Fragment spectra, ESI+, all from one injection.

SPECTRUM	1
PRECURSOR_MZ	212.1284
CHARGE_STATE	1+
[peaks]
53.0386 : 736 <C4H5+>
55.0543 : 70 <C4H7+>
57.0336 : 163 <C3H5O+>
58.0652 : 374 <C3H8N+>
67.0543 : 74 <C5H7+>
70.0651 : 87 <C4H8N+>
71.0492 : 77 <C4H7O+>
81.0335 : 586 <C5H5O+>
82.0652 : 57 <C5H8N+>
83.0491 : 94 <C5H7O+>
84.0808 : 64 <C5H10N+>
86.0600 : 821 <C4H8NO+>
94.0652 : 152 <C6H8N+>
95.0492 : 73 <C6H7O+>
95.0855 : 128 <C7H11+>
98.0601 : 159 <C5H8NO+>
99.0441 : 130 <C5H7O2+>
108.0808 : 67 <C7H10N+>
110.0601 : 162 <C6H8NO+>
110.0964 : 71 <C7H12N+>
112.0757 : 526 <C6H10NO+>
122.0965 : 72 <C8H12N+>
138.0914 : 457 <C8H12NO+>
140.1070 : 171 <C8H14NO+>
150.0915 : 185 <C9H12NO+>
152.1071 : 58 <C9H14NO+>
168.1021 : 999 <C9H14NO2+>
212.1284 : 71 <precursor>
Annotation: Likely formula C11H17NO3 ([M+H]+, ion C11H18NO3+). (p = 0.77). RT 5.1 min.

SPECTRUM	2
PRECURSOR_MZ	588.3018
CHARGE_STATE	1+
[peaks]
81.0698 : 90 <C6H9+>
89.0597 : 111 <C4H9O2+>
95.0493 : 85 <C6H7O+>
98.0600 : 647 <C5H8NO+>
99.0440 : 244 <C5H7O2+>
105.0699 : 91 <C8H9+>
107.0855 : 101 <C8H11+>
109.1012 : 84 <C8H13+>
110.0964 : 178 <C7H12N+>
128.1070 : 100 <C7H14NO+>
152.1070 : 113 <C9H14NO+>
154.0863 : 218 <C8H12NO2+>
180.1383 : 84 <C11H18NO+>
198.1489 : 126 <C11H20NO2+>
208.1334 : 383 <C12H18NO2+>
235.1567 : 87
250.1441 : 218 <C14H20NO3+>
252.1595 : 999 <C14H22NO3+>
253.1673 : 418 <C14H23NO3+•>
268.1545 : 317 <C14H22NO4+>
278.1757 : 132 <C16H24NO3+>
296.1861 : 294 <C16H26NO4+>
312.1810 : 189 <C16H26NO5+>
338.1964 : 399 <C18H28NO5+>
458.2537 : 211 <C26H36NO6+>
476.2640 : 148 <C26H38NO7+>
494.2742 : 502 <C26H40NO8+>
528.2796 : 90 <C26H42NO10+>
Annotation: Best ion formula, uncertain: C28H46NO12+. (p = 0.56). RT 5.1 min.

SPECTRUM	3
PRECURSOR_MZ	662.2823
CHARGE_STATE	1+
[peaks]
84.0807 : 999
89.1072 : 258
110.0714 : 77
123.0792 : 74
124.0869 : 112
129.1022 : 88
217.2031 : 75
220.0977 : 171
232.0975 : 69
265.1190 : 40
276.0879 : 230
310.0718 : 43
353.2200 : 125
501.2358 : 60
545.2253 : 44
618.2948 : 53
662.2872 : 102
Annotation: Small ions: 129.1022 C6H13N2O+, 124.0869 C6H10N3+, 110.0714 C5H8N3+, 89.1072 C4H13N2+, 84.0807 C5H10N+. Possible markers: 84.0807 (lysine or pipecolate immonium). Formula: undetermined. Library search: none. RT 5.3 min.

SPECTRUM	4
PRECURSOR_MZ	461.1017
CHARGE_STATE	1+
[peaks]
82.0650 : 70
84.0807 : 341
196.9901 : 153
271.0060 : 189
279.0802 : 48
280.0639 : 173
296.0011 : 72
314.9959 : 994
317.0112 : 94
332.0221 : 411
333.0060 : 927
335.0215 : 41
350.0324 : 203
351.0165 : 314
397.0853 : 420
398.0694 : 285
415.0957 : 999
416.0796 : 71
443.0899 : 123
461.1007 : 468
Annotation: Losses from the precursor: H2O to 443.0899, CH2O2 to 415.0957, CH2O2 + H2O to 397.0853. Ranked ion formulas (unconfirmed): C21H21N2O8S+ (score 0.63, explains 100%). If right, neutral C21H20N2O8S, [M+H]+. Under C21H21N2O8S+: fragments: 443.0899 C21H19N2O7S+, 416.0796 C20H18NO7S+, 415.0957 C20H19N2O6S+, 398.0694 C20H16NO6S+, 397.0853 C20H17N2O5S+, 351.0165 C15H11O8S+, 350.0324 C15H12NO7S+, 335.0215 C15H11O7S+, 333.0060 C15H9O7S+, 332.0221 C15H10NO6S+, 317.0112 C15H9O6S+, 280.0639 C13H14NO4S+, 279.0802 C13H15N2O3S+, 196.9901 C8H5O4S+, 84.0807 C5H10N+, 82.0650 C5H8N+. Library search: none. RT 5.0 min.

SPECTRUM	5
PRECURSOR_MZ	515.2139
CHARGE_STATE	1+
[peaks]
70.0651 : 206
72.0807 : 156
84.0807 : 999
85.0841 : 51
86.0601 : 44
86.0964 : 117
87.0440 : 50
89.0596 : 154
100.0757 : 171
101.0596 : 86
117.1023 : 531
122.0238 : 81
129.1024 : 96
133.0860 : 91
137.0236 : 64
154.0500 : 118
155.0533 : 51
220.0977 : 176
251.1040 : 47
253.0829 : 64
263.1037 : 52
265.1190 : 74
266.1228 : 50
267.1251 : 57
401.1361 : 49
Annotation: Small ions: 154.0500 C7H8NO3+, 129.1024 C6H13N2O+, 117.1023 C5H13N2O+, 101.0596 C5H9O2+, 100.0757 C5H10NO+, 89.0596 C4H9O2+, 86.0964 C5H12N+, 84.0807 C5H10N+, 72.0807 C4H10N+, 70.0651 C4H8N+. Possible markers: 89.0596 (polyethylene glycol unit), 84.0807 (lysine or pipecolate immonium), 70.0651 (proline immonium). Formula: undetermined. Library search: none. RT 5.1 min.

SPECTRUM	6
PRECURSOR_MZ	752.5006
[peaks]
84.0812 : 102
86.0604 : 42
87.0446 : 211 <C4H7O2+>
89.0602 : 999 <C4H9O2+>
98.0605 : 72
131.0709 : 55 <C6H11O3+>
133.0868 : 855
147.1025 : 56 <C7H15O3+>
150.0560 : 63 <C8H8NO2+>
175.0973 : 57 <C8H15O4+>
177.1136 : 232
208.1344 : 52
221.1404 : 91
283.1780 : 40
323.2108 : 45
353.2203 : 48
423.1808 : 73
563.5085 : 125
707.4454 : 42 <C32H67O16+>
752.5057 : 198 <precursor>
Annotation: Likely formula C34H70O16 ([M+NH4]+, ion C34H74NO16+). Class: Organooxygen compounds. (p = 0.78). RT 5.3 min.

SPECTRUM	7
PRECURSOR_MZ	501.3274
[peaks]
70.0650 : 49
72.0807 : 51
87.0439 : 122 <C4H7O2+>
89.0596 : 999 <C4H9O2+>
101.0596 : 57 <C5H9O2+>
103.0752 : 61 <C5H11O2+>
133.0859 : 482
147.1017 : 75 <C7H15O3+>
177.1125 : 71 <C8H17O4+>
Annotation: Best ion formula, uncertain: C23H49O11+. Class: Organooxygen compounds. (p = 0.89). RT 5.0 min.

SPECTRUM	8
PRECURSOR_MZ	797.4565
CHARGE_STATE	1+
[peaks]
98.0599 : 103 <C5H8NO+>
120.0807 : 247 <C8H10N+>
169.1335 : 435 <C9H17N2O+>
195.1130 : 85 <C10H15N2O2+>
197.1285 : 276 <C10H17N2O2+>
217.1338 : 331 <C13H17N2O+>
226.1190 : 179 <C10H16N3O3+>
227.1029 : 192 <C10H15N2O4+>
242.1503 : 108 <C11H20N3O3+>
245.1288 : 410 <C14H17N2O2+>
294.1818 : 123 <C15H24N3O3+>
342.1814 : 490 <C19H24N3O3+>
358.2127 : 214 <C20H28N3O3+>
413.2557 : 127 <C23H33N4O3+>
427.2710 : 309
441.2502 : 210
455.2655 : 656
472.2918 : 185
486.2711 : 245
526.3386 : 159
554.3339 : 519
555.3293 : 84
583.3239 : 607 <C30H43N6O6+>
601.3350 : 150
654.3966 : 213 <C34H52N7O6+>
682.3914 : 999 <C35H52N7O7+>
698.3859 : 405 <C35H52N7O8+>
797.4536 : 547 <precursor>
Annotation: Likely formula C40H60N8O9 ([M+H]+, ion C40H61N8O9+). (p = 0.81). RT 5.0 min.
Candidates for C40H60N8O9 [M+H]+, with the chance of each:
CC(C)CC(NC(=O)C(Cc1ccccc1)NC(=O)C1CCCN1C(=O)C1CCCN1C(=O)C(N)C(C)C)C(=O)NC(CCC(N)=O)C(=O)N1CCCC1C(=O)O, p=0.12
not listed, p=0.88

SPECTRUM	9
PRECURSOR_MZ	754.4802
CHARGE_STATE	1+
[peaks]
87.0440 : 260 <C4H7O2+>
89.0596 : 999 <C4H9O2+>
117.0911 : 41 <C6H13O2+>
131.0704 : 74 <C6H11O3+>
133.0860 : 760
175.0966 : 55 <C8H15O4+>
177.1125 : 153 <C8H17O4+>
221.1391 : 51 <C10H21O5+>
737.4532 : 41 <C33H69O17+>
Annotation: Tentatively OCCCOCCOCCOCCOCCOCCOCCOCCOCCOCCOCCOCCOCCOCCOCCOCCO or a related isomer (C33H68O17, [M+NH4]+). (p = 0.51). RT 5.0 min.
Candidates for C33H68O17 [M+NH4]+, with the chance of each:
COCCOCCOCCOCCOCCOCCOCCOCCOCCOCCOCCOCCOCCOCCOCCOCCO, p=0.30
OCCCOCCOCCOCCOCCOCCOCCOCCOCCOCCOCCOCCOCCOCCOCCOCCO, p=0.04
not listed, p=0.66

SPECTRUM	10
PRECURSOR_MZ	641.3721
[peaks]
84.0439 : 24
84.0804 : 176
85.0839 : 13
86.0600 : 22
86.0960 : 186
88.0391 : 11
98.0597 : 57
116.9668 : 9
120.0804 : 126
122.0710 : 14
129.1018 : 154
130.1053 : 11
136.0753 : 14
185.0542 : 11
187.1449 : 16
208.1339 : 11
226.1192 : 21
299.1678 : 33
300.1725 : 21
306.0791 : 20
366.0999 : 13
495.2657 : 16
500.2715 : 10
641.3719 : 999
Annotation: Small ions: 122.0710 C6H8N3+, 120.0804 C8H10N+, 88.0391 C3H6NO2+, 86.0960 C5H12N+, 86.0600 C4H8NO+, 84.0804 C5H10N+, 84.0439 C4H6NO+. Possible markers: 120.0804 (phenylalanine immonium), 86.0960 (leucine or isoleucine immonium), 84.0804 (lysine or pipecolate immonium). Formula: undetermined. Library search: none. RT 5.1 min.

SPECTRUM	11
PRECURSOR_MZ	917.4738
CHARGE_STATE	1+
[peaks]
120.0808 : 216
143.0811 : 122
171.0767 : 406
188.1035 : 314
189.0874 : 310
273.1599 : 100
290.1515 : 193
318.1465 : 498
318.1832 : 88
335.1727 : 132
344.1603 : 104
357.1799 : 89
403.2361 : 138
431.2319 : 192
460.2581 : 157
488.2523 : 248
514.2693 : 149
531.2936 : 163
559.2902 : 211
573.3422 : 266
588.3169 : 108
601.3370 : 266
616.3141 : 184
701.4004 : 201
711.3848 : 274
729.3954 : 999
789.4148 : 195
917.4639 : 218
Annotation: Small ions: 171.0767 C7H11N2O3+, 143.0811 C6H11N2O2+, 120.0808 C8H10N+. Possible markers: 120.0808 (phenylalanine immonium). Formula: undetermined. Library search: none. RT 5.0 min.

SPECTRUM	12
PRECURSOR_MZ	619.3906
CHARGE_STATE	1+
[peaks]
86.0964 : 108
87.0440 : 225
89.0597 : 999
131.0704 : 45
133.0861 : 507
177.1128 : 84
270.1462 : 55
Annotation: Small ions: 89.0597 C4H9O2+, 87.0440 C4H7O2+, 86.0964 C5H12N+. Possible markers: 89.0597 (polyethylene glycol unit). Formula: undetermined. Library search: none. RT 5.0 min.

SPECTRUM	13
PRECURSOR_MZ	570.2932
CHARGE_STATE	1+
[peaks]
98.0601 : 225 <C5H8NO+>
99.0441 : 78 <C5H7O2+>
107.0856 : 69 <C8H11+>
110.0965 : 63 <C7H12N+>
135.0806 : 87 <C9H11O+>
136.0758 : 49 <C8H10NO+>
152.1072 : 53 <C9H14NO+>
154.0864 : 121 <C8H12NO2+>
170.1178 : 41 <C9H16NO2+>
190.1229 : 42 <C12H16NO+>
208.1336 : 202 <C12H18NO2+>
232.1336 : 44 <C14H18NO2+>
250.1443 : 137 <C14H20NO3+>
251.1519 : 60
268.1550 : 117 <C14H22NO4+>
334.2020 : 139 <C19H28NO4+>
474.2488 : 156 <C26H36NO7+>
492.2592 : 999 <C26H38NO8+>
534.2700 : 74 <C28H40NO9+>
552.2806 : 122 <C28H42NO10+>
Annotation: Likely formula C28H43NO11 ([M+H]+, ion C28H44NO11+). (p = 0.71). RT 5.1 min.

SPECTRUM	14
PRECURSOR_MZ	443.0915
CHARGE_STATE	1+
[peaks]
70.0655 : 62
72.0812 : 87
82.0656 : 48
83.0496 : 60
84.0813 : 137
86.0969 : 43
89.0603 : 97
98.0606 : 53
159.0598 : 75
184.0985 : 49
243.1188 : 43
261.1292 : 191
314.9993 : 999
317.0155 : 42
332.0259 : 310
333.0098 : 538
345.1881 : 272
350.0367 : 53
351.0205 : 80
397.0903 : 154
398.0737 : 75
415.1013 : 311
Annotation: Small ions: 98.0606 C5H8NO+, 89.0603 C4H9O2+, 84.0813 C5H10N+, 83.0496 C5H7O+, 72.0812 C4H10N+, 70.0655 C4H8N+. Formula: undetermined. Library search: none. RT 5.0 min.

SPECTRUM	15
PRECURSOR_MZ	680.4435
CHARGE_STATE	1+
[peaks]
87.0439 : 287 <C4H7O2+>
89.0596 : 999 <C4H9O2+>
131.0703 : 54 <C6H11O3+>
133.0859 : 543
147.1016 : 47 <C7H15O3+>
177.1124 : 92 <C8H17O4+>
Annotation: Tentatively OCCOCCOCCOCCOCCOCCOCCCCOCCOCCOCCOCCOCCOCCOCCO or a related isomer (C30H62O15, [M+NH4]+). Class: Organooxygen compounds. (p = 0.52). RT 5.1 min.
Candidates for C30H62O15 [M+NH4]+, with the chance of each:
CCOCCOCCOCCOCCOCCOCCOCCOCCOCCOCCOCCOCCOCCOCCO, p=0.30
OCCOCCOCCOCCOCCOCCOCCCCOCCOCCOCCOCCOCCOCCOCCO, p=0.17
not listed, p=0.53

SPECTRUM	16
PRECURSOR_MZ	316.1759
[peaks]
69.0335 : 46 <C4H5O+>
85.0649 : 45 <C5H9O+>
98.0601 : 280 <C5H8NO+>
99.0441 : 125 <C5H7O2+>
99.0805 : 238 <C6H11O+>
126.0373 : 999
126.0915 : 259 <C7H12NO+>
127.0756 : 48 <C7H11O2+>
144.0480 : 46
150.0916 : 83 <C9H12NO+>
178.1231 : 123 <C11H16NO+>
206.1181 : 67 <C12H16NO2+>
212.0746 : 66
224.1289 : 67 <C12H18NO3+>
230.0852 : 91
256.1550 : 164 <C13H22NO4+>
Annotation: Likely formula C15H25NO6 ([M+H]+, ion C15H26NO6+). (p = 0.77). RT 5.4 min.

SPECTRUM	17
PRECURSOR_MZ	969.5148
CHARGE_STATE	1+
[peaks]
98.0599 : 52 <C5H8NO+>
102.0547 : 310 <C4H8NO2+>
129.0657 : 51 <C5H9N2O2+>
132.1017 : 130 <C6H14NO2+>
197.1286 : 999 <C10H17N2O2+>
225.1239 : 277 <C11H17N2O3+>
243.1344 : 638
261.1451 : 112
326.1714 : 113
354.1667 : 573
439.2546 : 93
467.2483 : 105
485.2617 : 185
969.5026 : 102
Annotation: Best ion formula, uncertain: C44H73N8O16+. (p = 0.55). RT 5.2 min.
Candidates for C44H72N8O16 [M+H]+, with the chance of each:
CC(C)CC1NC(=O)C(CCC(=O)O)NC(=O)C(CC(C)C)NC(=O)C(CCC(=O)O)NC(=O)C(CC(C)C)NC(=O)C(CCC(=O)O)NC(=O)C(CC(C)C)NC(=O)C(CCC(=O)O)NC1=O, p=0.17
not listed, p=0.83

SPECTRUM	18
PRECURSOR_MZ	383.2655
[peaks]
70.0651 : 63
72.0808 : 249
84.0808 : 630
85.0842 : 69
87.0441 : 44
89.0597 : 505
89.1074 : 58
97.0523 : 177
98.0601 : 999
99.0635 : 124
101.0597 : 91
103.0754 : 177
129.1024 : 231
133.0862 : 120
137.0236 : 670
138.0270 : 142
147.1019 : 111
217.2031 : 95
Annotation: Small ions: 147.1019 C7H15O3+, 129.1024 C6H13N2O+, 103.0754 C5H11O2+, 101.0597 C5H9O2+, 98.0601 C5H8NO+, 89.1074 C4H13N2+, 89.0597 C4H9O2+, 84.0808 C5H10N+, 72.0808 C4H10N+, 70.0651 C4H8N+. Possible markers: 89.0597 (polyethylene glycol unit), 84.0808 (lysine or pipecolate immonium). Formula: undetermined. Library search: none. RT 5.1 min.

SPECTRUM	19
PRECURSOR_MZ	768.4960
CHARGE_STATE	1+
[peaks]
87.0438 : 229 <C4H7O2+>
89.0595 : 999 <C4H9O2+>
131.0703 : 65 <C6H11O3+>
133.0858 : 890
175.0967 : 57 <C8H15O4+>
177.1123 : 190 <C8H17O4+>
221.1390 : 46 <C10H21O5+>
Annotation: Likely formula C34H70O17 ([M+NH4]+, ion C34H74NO17+). Class: Organooxygen compounds. (p = 0.90). RT 5.4 min.
Candidates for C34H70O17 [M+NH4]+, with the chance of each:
CCC(CO)(COCCOCCOCCOCCOCCOCCOCCO)COCCOCCOCCOCCOCCOCCOCCO (in silico), p=0.07
CCC(COCCOCCOCCOCCO)(COCCOCCOCCOCCOCCO)COCCOCCOCCOCCOCCO (in silico), p=0.04
not listed, p=0.89

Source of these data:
Organism: Burkholderia
Mass spectrometer: Orbitrap ID-X
Run details: method: Orbitrap ID-X LC-MS/MS; extract: XAD resin
Title: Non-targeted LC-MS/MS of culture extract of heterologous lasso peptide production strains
